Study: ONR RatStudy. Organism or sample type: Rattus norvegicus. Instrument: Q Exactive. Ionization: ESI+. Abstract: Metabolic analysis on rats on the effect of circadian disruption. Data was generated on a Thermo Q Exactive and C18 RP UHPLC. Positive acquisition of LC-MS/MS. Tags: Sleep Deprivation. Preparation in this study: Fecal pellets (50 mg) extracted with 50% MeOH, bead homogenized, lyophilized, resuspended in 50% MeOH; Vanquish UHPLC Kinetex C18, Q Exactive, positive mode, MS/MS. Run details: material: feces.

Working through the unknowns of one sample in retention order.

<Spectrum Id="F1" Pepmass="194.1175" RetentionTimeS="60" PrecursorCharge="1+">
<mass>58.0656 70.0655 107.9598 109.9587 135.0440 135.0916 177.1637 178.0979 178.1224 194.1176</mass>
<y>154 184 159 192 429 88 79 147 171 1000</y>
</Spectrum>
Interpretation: C11H16NO2+; most likely C11H15NO2 as [M+H]+. No structure assigned.
Annotated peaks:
  58.0656 C3H8N+ (C8H8O2 lost)
  70.0655 C4H8N+ (C7H8O2 lost)
  135.0440 C8H7O2+ (C3H9N lost)
  178.0979 C11H14O2+•
  194.1176 C11H16NO2+ precursor

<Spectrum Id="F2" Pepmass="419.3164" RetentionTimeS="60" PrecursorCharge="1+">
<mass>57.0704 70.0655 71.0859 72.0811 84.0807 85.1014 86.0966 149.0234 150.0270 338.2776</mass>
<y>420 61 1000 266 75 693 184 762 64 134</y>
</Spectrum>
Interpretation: By mass alone: 86.0966 C5H12N+, 85.1014 C6H13+, 84.0807 C5H10N+, 72.0811 C4H10N+, 71.0859 C5H11+, 70.0655 C4H8N+, 57.0704 C4H9+. No formula scored well. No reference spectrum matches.

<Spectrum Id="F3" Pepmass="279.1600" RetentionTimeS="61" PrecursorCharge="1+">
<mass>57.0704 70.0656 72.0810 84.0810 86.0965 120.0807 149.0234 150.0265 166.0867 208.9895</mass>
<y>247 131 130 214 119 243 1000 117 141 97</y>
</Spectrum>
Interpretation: By mass alone: 120.0807 C8H10N+, 86.0965 C5H12N+, 84.0810 C5H10N+, 72.0810 C4H10N+, 70.0656 C4H8N+, 57.0704 C4H9+. No formula scored well. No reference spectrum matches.

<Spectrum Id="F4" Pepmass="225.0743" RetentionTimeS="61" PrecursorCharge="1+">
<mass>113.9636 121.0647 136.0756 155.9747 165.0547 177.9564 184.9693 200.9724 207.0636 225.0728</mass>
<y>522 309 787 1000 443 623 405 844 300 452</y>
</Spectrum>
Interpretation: Precursor loses H2O to 207.0636. No formula scored well. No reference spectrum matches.

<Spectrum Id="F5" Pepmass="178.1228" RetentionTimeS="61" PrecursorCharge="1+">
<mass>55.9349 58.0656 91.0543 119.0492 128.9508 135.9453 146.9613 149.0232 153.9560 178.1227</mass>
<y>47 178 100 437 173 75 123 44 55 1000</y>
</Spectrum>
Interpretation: Tentatively trimethyl(phenacyl)azanium, C[N+](C)(C)CC(=O)c1ccccc1 (C11H16NO, [M]+).
Chance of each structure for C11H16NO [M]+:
  trimethyl(phenacyl)azanium, C[N+](C)(C)CC(=O)c1ccccc1, p=60%
  other, p=40%
Annotated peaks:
  58.0656 C3H8N+ (C8H8O lost)
  91.0543 C7H7+ (C4H9NO lost)
  119.0492 C8H7O+ (C3H9N lost)
  178.1227 C11H16NO+ precursor

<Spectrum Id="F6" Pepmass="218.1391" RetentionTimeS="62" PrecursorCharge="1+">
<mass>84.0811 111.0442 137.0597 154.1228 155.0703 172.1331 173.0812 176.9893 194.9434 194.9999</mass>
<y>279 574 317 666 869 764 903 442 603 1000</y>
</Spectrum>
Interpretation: Composition C10H20NO4+; not identified further.
Annotated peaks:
  84.0811 C5H10N+ (C5H10O4 lost)
  111.0442 C6H7O2+ (C4H13NO2 lost)
  137.0597 C8H9O2+ (C2H11NO2 lost)
  154.1228 C9H16NO+ (CH2O2 + H2O lost)
  155.0703 C8H11O3+ (C2H9NO lost)
  172.1331 C9H18NO2+ (CH2O2 lost)
  173.0812 C8H13O4+ (C2H7N lost)

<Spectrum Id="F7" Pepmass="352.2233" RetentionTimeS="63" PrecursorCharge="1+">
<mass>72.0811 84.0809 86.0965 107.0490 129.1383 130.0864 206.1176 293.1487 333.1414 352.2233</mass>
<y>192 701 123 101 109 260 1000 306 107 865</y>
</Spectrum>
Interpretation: Tentative composition C18H30N3O4+. The call may need more than this one scan.
Chance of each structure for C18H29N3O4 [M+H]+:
  CC(=O)NCCCCNCCCNC(=O)CCc1ccc(O)c(O)c1 (in silico), p=10%
  CC(=O)NCCCNCCCCNC(=O)CCc1ccc(O)c(O)c1 (in silico), p=4%
  other, p=86%
Annotated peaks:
  72.0811 C4H10N+
  84.0809 C5H10N+
  86.0965 C5H12N+
  107.0490 C7H7O+
  129.1383 C7H17N2+
  130.0864 C6H12NO2+
  206.1176 C12H16NO2+ (C6H14N2O2 lost)
  293.1487 C15H21N2O4+ (C3H9N lost)
  352.2233 C18H30N3O4+ precursor

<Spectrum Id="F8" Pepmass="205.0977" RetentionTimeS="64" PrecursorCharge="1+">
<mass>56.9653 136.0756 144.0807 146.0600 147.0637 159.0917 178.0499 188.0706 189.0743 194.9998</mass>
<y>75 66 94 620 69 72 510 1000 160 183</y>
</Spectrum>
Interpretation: C11H13N2O2+; most likely C11H12N2O2 as [M+H]+. No structure assigned. This scan alone may not settle the call.
Chance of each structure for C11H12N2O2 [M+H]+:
  Tryptophan, NC(Cc1c[nH]c2ccccc12)C(=O)O, p=21%
  2-(1H-indol-3-ylmethylamino)acetic acid, O=C(O)CNCc1c[nH]c2ccccc12, p=3%
  other, p=76%
Annotated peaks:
  136.0756 C8H10NO+ (C3H3NO lost)
  144.0807 C10H10N+ (CH3NO2 lost)
  146.0600 C9H8NO+ (C2H5NO lost)
  159.0917 C10H11N2+ (CH2O2 lost)
  188.0706 C11H10NO2+ (NH3 lost)

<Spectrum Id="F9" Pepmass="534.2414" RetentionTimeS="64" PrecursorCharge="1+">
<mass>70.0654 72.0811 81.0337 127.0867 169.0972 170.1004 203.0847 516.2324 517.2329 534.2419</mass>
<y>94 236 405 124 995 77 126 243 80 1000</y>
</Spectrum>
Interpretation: Tentative composition C21H36N5O11+. The call may need more than this one scan.
Annotated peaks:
  70.0654 C4H8N+
  72.0811 C4H10N+
  81.0337 C5H5O+
  127.0867 C6H11N2O+
  169.0972 C8H13N2O2+
  203.0847 C16H11+
  516.2324 C21H34N5O10+ (H2O lost)
  534.2419 C21H36N5O11+ precursor

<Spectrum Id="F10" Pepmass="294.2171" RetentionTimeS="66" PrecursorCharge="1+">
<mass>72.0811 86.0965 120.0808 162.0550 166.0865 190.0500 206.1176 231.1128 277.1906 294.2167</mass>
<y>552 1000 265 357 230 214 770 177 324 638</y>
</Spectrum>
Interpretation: Tentative composition C16H28N3O2+.
Annotated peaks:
  72.0811 C4H10N+
  86.0965 C5H12N+
  120.0808 C8H10N+ (C8H18N2O2 lost)
  166.0865 C9H12NO2+ (C7H16N2 lost)
  206.1176 C12H16NO2+ (C4H12N2 lost)
  277.1906 C16H25N2O2+ (NH3 lost)
  294.2167 C16H28N3O2+ precursor

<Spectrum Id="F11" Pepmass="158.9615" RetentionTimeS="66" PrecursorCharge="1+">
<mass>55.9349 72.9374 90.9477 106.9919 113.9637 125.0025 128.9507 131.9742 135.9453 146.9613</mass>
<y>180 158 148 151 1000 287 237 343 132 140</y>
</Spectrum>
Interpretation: Reads as inorganic or metal-containing ion.

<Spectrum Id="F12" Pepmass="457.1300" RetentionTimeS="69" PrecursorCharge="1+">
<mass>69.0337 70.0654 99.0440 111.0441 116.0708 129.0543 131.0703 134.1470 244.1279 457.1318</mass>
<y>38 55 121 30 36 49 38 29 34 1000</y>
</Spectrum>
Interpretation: By mass alone: 116.0708 C5H10NO2+, 70.0654 C4H8N+. No formula scored well. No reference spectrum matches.

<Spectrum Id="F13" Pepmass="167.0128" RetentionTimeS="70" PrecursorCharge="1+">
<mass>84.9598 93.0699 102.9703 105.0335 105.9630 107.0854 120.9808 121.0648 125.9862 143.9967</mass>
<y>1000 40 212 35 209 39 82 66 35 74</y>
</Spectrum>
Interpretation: Reads as inorganic or metal-containing ion.

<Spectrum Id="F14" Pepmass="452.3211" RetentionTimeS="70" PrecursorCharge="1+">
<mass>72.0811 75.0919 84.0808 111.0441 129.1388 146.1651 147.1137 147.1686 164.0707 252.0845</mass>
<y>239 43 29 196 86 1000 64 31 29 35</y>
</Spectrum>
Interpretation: By mass alone: 146.1651 C7H20N3+, 129.1388 C7H17N2+, 72.0811 C4H10N+. No formula scored well. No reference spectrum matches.

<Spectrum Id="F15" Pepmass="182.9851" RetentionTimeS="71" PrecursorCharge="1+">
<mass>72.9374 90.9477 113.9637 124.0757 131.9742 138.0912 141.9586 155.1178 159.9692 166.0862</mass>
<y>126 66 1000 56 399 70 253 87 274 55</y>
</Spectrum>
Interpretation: Reads as inorganic or metal-containing ion.

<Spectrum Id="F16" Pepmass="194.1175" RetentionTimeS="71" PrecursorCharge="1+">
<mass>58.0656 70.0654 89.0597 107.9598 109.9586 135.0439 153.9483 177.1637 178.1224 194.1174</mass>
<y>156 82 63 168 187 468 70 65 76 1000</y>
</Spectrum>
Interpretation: C11H16NO2+; most likely C11H15NO2 as [M+H]+. No structure assigned.
Annotated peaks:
  58.0656 C3H8N+ (C8H8O2 lost)
  70.0654 C4H8N+ (C7H8O2 lost)
  135.0439 C8H7O2+ (C3H9N lost)
  194.1174 C11H16NO2+ precursor

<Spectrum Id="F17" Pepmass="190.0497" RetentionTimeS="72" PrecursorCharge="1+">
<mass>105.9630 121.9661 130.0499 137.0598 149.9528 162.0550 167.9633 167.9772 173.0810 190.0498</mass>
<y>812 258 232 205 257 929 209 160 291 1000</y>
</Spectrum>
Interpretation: Composition C10H8NO3+; not identified further. This scan alone may not settle the call. Much of the strong signal is not assigned to this ion.

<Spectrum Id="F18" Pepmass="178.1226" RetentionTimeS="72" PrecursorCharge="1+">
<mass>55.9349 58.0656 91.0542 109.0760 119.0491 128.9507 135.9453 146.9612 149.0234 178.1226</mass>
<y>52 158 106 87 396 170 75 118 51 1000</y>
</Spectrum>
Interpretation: Tentatively trimethyl(phenacyl)azanium, C[N+](C)(C)CC(=O)c1ccccc1 or a related isomer (C11H16NO, [M]+).
Chance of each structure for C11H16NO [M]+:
  trimethyl(phenacyl)azanium, C[N+](C)(C)CC(=O)c1ccccc1, p=35%
  other, p=65%
Annotated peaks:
  58.0656 C3H8N+ (C8H8O lost)
  91.0542 C7H7+ (C4H9NO lost)
  119.0491 C8H7O+ (C3H9N lost)
  178.1226 C11H16NO+ precursor

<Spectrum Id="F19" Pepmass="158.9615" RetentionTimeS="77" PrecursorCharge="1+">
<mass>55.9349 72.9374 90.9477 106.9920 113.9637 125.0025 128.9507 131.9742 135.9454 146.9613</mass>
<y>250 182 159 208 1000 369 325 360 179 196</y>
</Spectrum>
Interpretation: Reads as inorganic or metal-containing ion.

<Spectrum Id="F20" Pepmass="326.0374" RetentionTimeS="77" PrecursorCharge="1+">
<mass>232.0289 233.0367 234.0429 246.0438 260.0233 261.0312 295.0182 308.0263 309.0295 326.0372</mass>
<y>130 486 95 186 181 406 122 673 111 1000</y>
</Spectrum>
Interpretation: [M+H]+ of C11H11N5O3S2, probably Urothion, CSc1c(C(O)CO)sc2nc3nc(N)[nH]c(=O)c3nc12.
Chance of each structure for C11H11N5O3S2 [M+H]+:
  Urothion, CSc1c(C(O)CO)sc2nc3nc(N)[nH]c(=O)c3nc12, p=77%
  other, p=23%
Annotated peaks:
  232.0289 C9H6N5OS+ (C2H6O2S lost)
  246.0438 C10H8N5OS+ (CH4O2S lost)
  260.0233 C10H6N5O2S+ (CH6OS lost)
  261.0312 C10H7N5O2S+•
  295.0182 C10H9N5O2S2+•
  308.0263 C11H10N5O2S2+ (H2O lost)
  326.0372 C11H12N5O3S2+ precursor

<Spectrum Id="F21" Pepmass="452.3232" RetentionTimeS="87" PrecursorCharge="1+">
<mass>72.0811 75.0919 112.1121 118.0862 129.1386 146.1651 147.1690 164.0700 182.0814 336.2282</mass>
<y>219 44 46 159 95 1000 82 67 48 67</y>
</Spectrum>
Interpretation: By mass alone: 146.1651 C7H20N3+, 129.1386 C7H17N2+, 118.0862 C5H12NO2+, 72.0811 C4H10N+. Candidate ion formulas, none certain: C23H42N5O4+ (score 0.09, explains 92%). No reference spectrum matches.

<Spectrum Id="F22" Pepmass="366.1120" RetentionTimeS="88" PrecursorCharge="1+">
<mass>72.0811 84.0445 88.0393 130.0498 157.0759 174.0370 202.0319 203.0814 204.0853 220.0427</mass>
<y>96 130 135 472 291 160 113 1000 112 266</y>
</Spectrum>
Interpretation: Tentative composition C16H20N3O5S+.
Chance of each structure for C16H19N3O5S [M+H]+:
  CC(=O)NC(CSC(c1c[nH]c2ccccc12)C(N)C(=O)O)C(=O)O (in silico), p=17%
  other, p=83%
Annotated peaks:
  72.0811 C4H10N+
  84.0445 C4H6NO+
  88.0393 C3H6NO2+
  130.0498 C5H8NO3+
  157.0759 C10H9N2+
  174.0370 C10H8NS+ (C6H12N2O5 lost)
  202.0319 C11H8NOS+ (C5H12N2O4 lost)
  203.0814 C11H11N2O2+ (C5H9NO3S lost)
  220.0427 C11H10NO2S+ (C5H10N2O3 lost)

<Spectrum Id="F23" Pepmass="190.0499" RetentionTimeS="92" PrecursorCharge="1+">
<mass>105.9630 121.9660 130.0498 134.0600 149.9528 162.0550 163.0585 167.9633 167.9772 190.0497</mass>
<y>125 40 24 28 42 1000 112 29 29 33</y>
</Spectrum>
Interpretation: Tentatively Kynurenic acid, O=C(O)c1cc(=O)c2ccccc2[nH]1 or a related isomer (C10H7NO3, [M+H]+).
Chance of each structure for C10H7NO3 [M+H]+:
  Kynurenic acid, O=C(O)c1cc(=O)c2ccccc2[nH]1, p=27%
  8-hydroxy-2-quinolinecarboxylic acid, O=C(O)c1ccc2cccc(O)c2n1, p=5%
  other, p=68%
Annotated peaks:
  162.0550 C9H8NO2+ (CO lost)
  190.0497 C10H8NO3+ precursor

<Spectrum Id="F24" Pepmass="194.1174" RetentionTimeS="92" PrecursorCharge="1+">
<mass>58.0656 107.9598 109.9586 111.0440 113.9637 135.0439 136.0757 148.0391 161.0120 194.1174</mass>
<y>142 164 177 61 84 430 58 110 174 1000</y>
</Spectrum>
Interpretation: C11H16NO2+; most likely C11H15NO2 as [M+H]+. No structure assigned.

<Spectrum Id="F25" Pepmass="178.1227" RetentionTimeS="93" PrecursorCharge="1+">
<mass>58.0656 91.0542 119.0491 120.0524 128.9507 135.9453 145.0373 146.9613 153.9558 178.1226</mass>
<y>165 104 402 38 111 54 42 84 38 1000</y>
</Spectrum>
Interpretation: Tentatively trimethyl(phenacyl)azanium, C[N+](C)(C)CC(=O)c1ccccc1 (C11H16NO, [M]+).
Chance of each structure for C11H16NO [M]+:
  trimethyl(phenacyl)azanium, C[N+](C)(C)CC(=O)c1ccccc1, p=60%
  other, p=40%
Annotated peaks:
  58.0656 C3H8N+ (C8H8O lost)
  91.0542 C7H7+ (C4H9NO lost)
  119.0491 C8H7O+ (C3H9N lost)
  178.1226 C11H16NO+ precursor

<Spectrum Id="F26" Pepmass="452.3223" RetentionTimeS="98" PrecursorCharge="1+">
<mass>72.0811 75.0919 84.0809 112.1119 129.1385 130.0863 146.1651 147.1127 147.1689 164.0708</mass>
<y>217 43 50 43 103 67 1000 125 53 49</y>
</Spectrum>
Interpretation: By mass alone: 147.1127 C6H15N2O2+, 146.1651 C7H20N3+, 129.1385 C7H17N2+, 72.0811 C4H10N+. Candidate ion formulas, none certain: C23H42N5O4+ (score 0.09, explains 94%). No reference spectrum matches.

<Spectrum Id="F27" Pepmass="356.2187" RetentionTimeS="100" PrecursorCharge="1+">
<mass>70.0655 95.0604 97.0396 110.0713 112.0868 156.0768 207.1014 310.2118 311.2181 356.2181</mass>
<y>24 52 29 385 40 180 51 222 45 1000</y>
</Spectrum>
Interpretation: C17H30N3O5+; most likely C17H29N3O5 as [M+H]+. No structure assigned. Likely class: Carboxylic acids and derivatives.
Annotated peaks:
  70.0655 C4H8N+
  95.0604 C5H7N2+
  97.0396 C4H5N2O+
  110.0713 C5H8N3+
  112.0868 C5H10N3+
  156.0768 C6H10N3O2+
  207.1014 C12H15O3+ (C5H15N3O2 lost)
  310.2118 C16H28N3O3+ (CH2O2 lost)
  356.2181 C17H30N3O5+ precursor

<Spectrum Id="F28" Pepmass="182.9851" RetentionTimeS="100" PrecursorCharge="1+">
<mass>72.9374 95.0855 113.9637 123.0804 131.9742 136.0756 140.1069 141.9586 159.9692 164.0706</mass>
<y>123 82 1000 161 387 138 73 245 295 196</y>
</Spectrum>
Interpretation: Reads as inorganic or metal-containing ion.

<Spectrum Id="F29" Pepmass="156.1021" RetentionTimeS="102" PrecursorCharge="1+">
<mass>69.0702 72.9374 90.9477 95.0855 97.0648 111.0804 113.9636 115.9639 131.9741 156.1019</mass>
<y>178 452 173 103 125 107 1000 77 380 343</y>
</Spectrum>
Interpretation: Composition C8H14NO2+; not identified further. Much of the strong signal is not assigned to this ion.

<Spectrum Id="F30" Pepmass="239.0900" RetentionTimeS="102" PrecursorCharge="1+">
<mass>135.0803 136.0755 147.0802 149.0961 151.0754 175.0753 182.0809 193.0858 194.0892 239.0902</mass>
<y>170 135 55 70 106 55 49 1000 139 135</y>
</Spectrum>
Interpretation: C12H15O5+; most likely C12H14O5 as [M+H]+. No structure assigned. This scan alone may not settle the call.
Annotated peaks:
  135.0803 C9H11O+ (C3H4O4 lost)
  147.0802 C10H11O+ (C2H4O4 lost)
  149.0961 C10H13O+ (C2H2O4 lost)
  151.0754 C9H11O2+ (C3H4O3 lost)
  175.0753 C11H11O2+ (CH2O2 + H2O lost)
  193.0858 C11H13O3+ (CH2O2 lost)
  239.0902 C12H15O5+ precursor
